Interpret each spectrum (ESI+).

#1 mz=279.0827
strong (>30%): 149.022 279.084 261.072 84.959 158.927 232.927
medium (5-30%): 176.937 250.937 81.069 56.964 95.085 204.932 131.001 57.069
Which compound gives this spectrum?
Losses from the precursor: H2O to 261.072. Fragments with one fitting formula: 95.085 C7H11+, 81.069 C6H9+, 57.069 C4H9+. Retention 702 s.

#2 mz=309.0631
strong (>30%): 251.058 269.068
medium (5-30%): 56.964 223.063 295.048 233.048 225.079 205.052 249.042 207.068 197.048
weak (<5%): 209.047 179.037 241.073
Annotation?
Likely metal adduct ion. Retention 703 s.

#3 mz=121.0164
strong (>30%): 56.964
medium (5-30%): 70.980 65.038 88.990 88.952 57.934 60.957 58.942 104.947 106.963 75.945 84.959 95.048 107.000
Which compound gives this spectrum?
Probably not a sample metabolite as such: calcium adduct ion, CaC2H9O3+. Retention 704 s.

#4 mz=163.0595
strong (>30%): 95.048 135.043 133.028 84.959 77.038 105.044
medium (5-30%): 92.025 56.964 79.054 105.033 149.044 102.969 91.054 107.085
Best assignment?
Best ion formula, uncertain: C6H11O5+. A better scan would help confirm this. Retention 701 s.

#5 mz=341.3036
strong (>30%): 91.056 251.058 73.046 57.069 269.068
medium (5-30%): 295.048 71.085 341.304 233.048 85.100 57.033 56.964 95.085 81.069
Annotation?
Ion formula C21H41O3+; adduct and structure open. A better scan would help confirm this. Much of the strong signal is not assigned to this ion. Retention 702 s.

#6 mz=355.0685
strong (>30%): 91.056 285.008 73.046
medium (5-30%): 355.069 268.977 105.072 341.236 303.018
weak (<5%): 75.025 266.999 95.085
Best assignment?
Likely siloxane background ion. Retention 703 s.

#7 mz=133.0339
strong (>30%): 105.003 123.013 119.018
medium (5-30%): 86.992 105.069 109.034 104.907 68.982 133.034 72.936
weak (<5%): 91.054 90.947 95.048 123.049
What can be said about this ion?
Probably not a sample metabolite as such: magnesium adduct ion, MgC3H9O4+. Retention 701 s.

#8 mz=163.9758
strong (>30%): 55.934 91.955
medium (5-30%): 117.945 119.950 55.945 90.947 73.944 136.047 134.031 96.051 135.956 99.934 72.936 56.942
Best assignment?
Likely inorganic or metal-containing ion. Retention 704 s.

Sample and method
Species: Homo sapiens
MS platform: Orbitrap Fusion Lumos
Sample metadata: method: C18 HSS T3, positive mode; extract: cold ethanol protein precipitation; material: plasma (NIST SRM 1950)
Study: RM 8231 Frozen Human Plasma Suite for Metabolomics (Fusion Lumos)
